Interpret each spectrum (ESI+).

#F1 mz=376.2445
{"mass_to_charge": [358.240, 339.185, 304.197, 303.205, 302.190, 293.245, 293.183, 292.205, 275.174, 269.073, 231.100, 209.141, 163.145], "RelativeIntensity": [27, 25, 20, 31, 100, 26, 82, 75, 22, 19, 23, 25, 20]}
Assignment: Tentative composition C22H34NO4+. This scan alone may not settle the call. Observed at 12.8 min.

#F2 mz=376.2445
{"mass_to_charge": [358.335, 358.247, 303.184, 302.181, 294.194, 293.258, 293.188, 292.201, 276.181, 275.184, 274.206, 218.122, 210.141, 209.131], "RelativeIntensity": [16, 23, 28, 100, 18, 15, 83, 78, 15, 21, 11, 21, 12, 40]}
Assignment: Tentative composition C22H34NO4+. This scan alone may not settle the call. Observed at 12.8 min.

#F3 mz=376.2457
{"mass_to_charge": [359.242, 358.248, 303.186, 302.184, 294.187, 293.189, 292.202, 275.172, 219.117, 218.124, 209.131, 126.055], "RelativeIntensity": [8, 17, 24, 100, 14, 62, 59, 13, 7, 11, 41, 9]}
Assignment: Tentative composition C22H34NO4+. This scan alone may not settle the call. Observed at 12.8 min.
Peak assignments: 294.187 C20H24NO+ (C2H10O3 lost) | 293.189 C21H25O+ (CH9NO3 lost) | 126.055 C6H8NO2+

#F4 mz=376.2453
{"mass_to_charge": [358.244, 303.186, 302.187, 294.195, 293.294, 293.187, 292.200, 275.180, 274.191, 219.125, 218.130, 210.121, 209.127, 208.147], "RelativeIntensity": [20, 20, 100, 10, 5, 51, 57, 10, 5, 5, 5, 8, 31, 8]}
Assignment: Tentative composition C22H34NO4+. This scan alone may not settle the call. Observed at 12.8 min.
Peak assignments: 293.187 C21H25O+ (CH9NO3 lost) | 275.180 C21H23+

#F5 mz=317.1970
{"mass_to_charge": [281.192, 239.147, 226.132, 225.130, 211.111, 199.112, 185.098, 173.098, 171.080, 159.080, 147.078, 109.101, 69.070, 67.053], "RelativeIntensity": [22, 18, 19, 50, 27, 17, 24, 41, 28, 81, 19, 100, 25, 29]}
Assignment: Reads as calcium adduct ion (CaC13H31N3O3+). Observed at 13.8 min.

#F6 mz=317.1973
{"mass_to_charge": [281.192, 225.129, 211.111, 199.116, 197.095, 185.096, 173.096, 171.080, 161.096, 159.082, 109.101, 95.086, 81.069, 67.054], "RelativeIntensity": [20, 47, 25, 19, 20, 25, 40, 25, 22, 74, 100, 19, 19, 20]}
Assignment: Reads as calcium adduct ion (CaC13H31N3O3+). Observed at 13.8 min.

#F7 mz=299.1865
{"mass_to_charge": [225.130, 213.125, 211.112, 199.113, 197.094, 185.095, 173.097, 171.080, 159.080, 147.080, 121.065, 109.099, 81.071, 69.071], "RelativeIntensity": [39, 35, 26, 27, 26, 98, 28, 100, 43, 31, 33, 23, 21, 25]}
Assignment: Reads as calcium adduct ion (CaC15H31O3+). Observed at 14.6 min.

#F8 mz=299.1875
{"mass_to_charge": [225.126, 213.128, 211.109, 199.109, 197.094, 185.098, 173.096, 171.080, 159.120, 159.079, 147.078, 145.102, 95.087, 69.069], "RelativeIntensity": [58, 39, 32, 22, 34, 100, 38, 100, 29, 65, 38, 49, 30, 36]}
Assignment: Reads as calcium adduct ion (CaC15H31O3+). Observed at 14.7 min.

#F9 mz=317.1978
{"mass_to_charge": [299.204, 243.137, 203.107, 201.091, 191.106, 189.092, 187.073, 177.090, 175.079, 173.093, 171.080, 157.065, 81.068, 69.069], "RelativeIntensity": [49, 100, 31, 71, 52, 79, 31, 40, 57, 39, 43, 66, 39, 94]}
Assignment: Reads as calcium adduct ion (CaC11H32N3O3Na+). Observed at 15.1 min.

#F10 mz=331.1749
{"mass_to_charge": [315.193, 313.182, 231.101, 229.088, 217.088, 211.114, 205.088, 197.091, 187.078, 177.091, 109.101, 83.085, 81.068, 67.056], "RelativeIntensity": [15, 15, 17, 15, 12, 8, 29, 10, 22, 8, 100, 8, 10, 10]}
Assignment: Tentative composition C16H27O7+. This spectrum alone may not be enough to confirm it. Observed at 15.5 min.
Peak assignments: 231.101 C14H15O3+ | 229.088 C14H13O3+ | 217.088 C13H13O3+ | 211.114 C15H15O+ | 177.091 C11H13O2+ | 109.101 C8H13+ | 83.085 C6H11+ | 67.056 C5H7+

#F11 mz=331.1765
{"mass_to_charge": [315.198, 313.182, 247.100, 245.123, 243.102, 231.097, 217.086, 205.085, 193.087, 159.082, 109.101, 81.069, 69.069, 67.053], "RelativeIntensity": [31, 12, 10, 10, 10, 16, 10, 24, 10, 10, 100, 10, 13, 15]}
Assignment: Reads as metal adduct ion. Observed at 15.5 min.

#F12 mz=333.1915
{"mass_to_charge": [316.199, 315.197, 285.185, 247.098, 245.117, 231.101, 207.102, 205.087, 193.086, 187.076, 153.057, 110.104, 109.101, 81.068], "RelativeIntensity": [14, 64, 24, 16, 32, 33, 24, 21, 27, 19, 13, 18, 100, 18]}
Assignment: Reads as calcium adduct ion (CaC15H33O5+). Observed at 15.6 min.

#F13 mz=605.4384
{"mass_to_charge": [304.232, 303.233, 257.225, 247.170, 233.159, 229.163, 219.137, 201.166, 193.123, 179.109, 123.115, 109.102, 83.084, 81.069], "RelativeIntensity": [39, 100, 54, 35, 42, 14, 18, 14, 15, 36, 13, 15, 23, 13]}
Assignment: Tentative composition C36H61O7+. This scan alone may not settle the call. Observed at 15.8 min.
Peak assignments: 303.233 C20H31O2+ | 257.225 C19H29+ | 247.170 C16H23O2+ | 219.137 C14H19O2+ | 193.123 C12H17O2+ | 109.102 C8H13+ | 83.084 C6H11+ | 81.069 C6H9+

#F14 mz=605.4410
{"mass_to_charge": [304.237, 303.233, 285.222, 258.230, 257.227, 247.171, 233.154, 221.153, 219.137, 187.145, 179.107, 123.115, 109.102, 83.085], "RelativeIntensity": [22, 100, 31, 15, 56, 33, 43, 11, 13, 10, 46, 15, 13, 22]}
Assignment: Tentative composition C36H61O7+. This scan alone may not settle the call. Observed at 15.8 min.
Peak assignments: 303.233 C20H31O2+ | 285.222 C20H29O+ | 257.227 C19H29+ | 247.171 C16H23O2+ | 233.154 C15H21O2+ | 221.153 C14H21O2+ | 219.137 C14H19O2+ | 179.107 C11H15O2+ | 109.102 C8H13+ | 83.085 C6H11+

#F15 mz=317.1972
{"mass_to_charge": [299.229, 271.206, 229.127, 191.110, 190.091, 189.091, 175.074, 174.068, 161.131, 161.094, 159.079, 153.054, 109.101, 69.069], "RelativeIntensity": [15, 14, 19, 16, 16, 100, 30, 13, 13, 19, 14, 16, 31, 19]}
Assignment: Reads as calcium adduct ion (CaC15H33O4+). Observed at 16.3 min.

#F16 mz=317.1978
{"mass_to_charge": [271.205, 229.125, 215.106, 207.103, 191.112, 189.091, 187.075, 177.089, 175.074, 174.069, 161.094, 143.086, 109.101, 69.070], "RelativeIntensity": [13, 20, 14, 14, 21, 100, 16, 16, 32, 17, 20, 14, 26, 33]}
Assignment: Reads as calcium adduct ion (CaC15H33O4+). Observed at 16.3 min.

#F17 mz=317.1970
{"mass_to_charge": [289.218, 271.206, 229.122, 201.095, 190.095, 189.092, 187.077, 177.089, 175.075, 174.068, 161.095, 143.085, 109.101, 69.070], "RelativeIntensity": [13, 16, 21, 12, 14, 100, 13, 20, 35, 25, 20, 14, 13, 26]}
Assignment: Reads as calcium adduct ion (CaC15H33O4+). Observed at 16.3 min.

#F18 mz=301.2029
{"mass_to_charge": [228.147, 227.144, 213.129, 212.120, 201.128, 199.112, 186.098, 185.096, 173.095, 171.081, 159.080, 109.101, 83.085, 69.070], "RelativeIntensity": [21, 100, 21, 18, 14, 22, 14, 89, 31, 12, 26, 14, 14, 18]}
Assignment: Reads as calcium adduct ion (CaC18H31N+). Observed at 16.6 min.

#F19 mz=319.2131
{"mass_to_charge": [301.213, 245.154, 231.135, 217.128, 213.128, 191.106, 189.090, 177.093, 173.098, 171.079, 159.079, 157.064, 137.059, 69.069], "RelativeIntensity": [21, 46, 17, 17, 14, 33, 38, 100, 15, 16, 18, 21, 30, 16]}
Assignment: Reads as calcium adduct ion (CaC13H33N3O3+). Observed at 16.8 min.

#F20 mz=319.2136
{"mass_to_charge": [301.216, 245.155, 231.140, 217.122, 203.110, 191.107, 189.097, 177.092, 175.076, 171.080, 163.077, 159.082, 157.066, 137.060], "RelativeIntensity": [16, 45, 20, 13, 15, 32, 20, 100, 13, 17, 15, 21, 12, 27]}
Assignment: Tentative composition C16H31O6+. This spectrum alone may not be enough to confirm it. Some main peaks are unassigned, so the spectrum may be mixed. Observed at 16.8 min.

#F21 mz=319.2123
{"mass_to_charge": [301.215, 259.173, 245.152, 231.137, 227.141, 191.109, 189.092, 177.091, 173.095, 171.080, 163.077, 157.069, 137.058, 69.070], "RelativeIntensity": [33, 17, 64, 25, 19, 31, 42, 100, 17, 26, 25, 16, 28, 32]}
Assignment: Reads as calcium adduct ion (CaC13H33N3O3+). Observed at 16.8 min.

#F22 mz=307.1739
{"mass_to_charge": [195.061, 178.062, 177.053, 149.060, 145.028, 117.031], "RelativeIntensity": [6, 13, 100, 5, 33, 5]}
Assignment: [M+H]+ of C15H22N4O3; best candidate, uncertain: Feruloyl agmatine, COc1cc(C=CC(=O)NCCCCNC(=N)N)ccc1O. Likely class: Cinnamic acids and derivatives. Observed at 17.7 min.
Peak assignments: 178.062 C8H8N3O2+ | 177.053 C10H9O3+ | 149.060 C9H9O2+ | 145.028 C9H5O2+ | 117.031 C3H5N2O3+
Possible structures for C15H22N4O3 [M+H]+ (probability): Feruloyl agmatine, COc1cc(C=CC(=O)NCCCCNC(=N)N)ccc1O 50% | COc1cc(C=CC(=O)NC(N)=NCCCCN)ccc1O 3% | something else 47%

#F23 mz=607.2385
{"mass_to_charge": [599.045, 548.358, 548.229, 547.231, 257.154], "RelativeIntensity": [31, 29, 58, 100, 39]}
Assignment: Tentative composition C28H40NaO13+. This scan alone may not settle the call. Observed at 19.7 min.

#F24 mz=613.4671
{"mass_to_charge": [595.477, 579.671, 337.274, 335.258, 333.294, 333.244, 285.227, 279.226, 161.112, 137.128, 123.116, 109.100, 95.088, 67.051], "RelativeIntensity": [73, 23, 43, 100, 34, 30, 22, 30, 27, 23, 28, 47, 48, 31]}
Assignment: Tentative composition C35H65O8+. This scan alone may not settle the call. Observed at 23.5 min.

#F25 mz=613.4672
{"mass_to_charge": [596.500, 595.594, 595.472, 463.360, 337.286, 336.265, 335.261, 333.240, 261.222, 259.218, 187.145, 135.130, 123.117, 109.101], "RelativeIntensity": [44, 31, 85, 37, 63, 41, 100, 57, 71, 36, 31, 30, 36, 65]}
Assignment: Tentative composition C35H65O8+. This scan alone may not settle the call. Observed at 23.5 min.
Peak assignments: 463.360 C25H51O7+ | 337.286 C25H37+ | 335.261 C21H35O3+ | 333.240 C21H33O3+ | 261.222 C18H29O+ | 123.117 C9H15+ | 109.101 C8H13+
Possible structures for C35H64O8 [M+H]+ (probability): Annomuricin B, CCCCCCCCCCCCC(O)C1CCC(C(O)CCCC(O)C(O)CCCCCC(O)CC2=CC(C)OC2=O)O1 24% | CCCCCCCCCCCCC(O)C1CCC(C(O)CCCCC(O)CCCCCC(O)CC2=CC(C)(O)OC2=O)O1 4% | CCCCCCCCC(O)C(O)CCC(O)C1CCC(C(O)CCCCCCCCCCC(O)CC2=CC(C)OC2=O)O1 3% | something else 69%

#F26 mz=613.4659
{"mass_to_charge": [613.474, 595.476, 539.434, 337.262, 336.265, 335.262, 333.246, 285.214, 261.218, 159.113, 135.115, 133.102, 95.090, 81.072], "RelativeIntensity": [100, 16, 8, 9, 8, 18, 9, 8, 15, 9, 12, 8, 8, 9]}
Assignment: Tentative composition C35H65O8+. This scan alone may not settle the call. Observed at 23.5 min.

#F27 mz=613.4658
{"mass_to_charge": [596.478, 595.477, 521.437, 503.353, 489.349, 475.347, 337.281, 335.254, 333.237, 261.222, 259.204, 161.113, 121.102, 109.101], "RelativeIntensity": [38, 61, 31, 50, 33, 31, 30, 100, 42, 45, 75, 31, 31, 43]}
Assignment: Tentative composition C35H65O8+. This scan alone may not settle the call. Observed at 23.5 min.

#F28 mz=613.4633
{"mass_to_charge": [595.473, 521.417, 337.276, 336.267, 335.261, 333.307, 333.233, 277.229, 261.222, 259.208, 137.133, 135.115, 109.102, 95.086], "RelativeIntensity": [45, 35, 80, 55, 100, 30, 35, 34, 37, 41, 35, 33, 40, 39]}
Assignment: Tentative composition C35H65O8+. This scan alone may not settle the call. Observed at 23.5 min.
Peak assignments: 521.417 C32H57O5+ (C3H8O3 lost) | 337.276 C21H37O3+ | 335.261 C21H35O3+ | 261.222 C18H29O+ | 259.208 C18H27O+ | 137.133 C10H17+ | 135.115 C10H15+ | 109.102 C8H13+ | 95.086 C7H11+
Possible structures for C35H64O8 [M+H]+ (probability): Annomuricin B, CCCCCCCCCCCCC(O)C1CCC(C(O)CCCC(O)C(O)CCCCCC(O)CC2=CC(C)OC2=O)O1 24% | CCCCCCCCCCCCC(O)C1CCC(C(O)CCCCC(O)CCCCCC(O)CC2=CC(C)(O)OC2=O)O1 12% | CCCCCCCCC(O)C(O)CCC(O)C1CCC(C(O)CCCCCCCCCCC(O)CC2=CC(C)OC2=O)O1 3% | something else 61%

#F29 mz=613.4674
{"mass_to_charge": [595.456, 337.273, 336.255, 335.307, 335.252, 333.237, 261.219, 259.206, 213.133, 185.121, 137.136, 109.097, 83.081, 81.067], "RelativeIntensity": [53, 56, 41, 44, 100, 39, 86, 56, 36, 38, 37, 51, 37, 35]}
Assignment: Tentative composition C35H65O8+. This scan alone may not settle the call. Observed at 23.5 min.

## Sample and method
Source: Eremophila retropila
Mass spectrometer: micrOTOF-Q II
Material: leaf extract
Phylogenetic clade: h
Setting: eremean
Project: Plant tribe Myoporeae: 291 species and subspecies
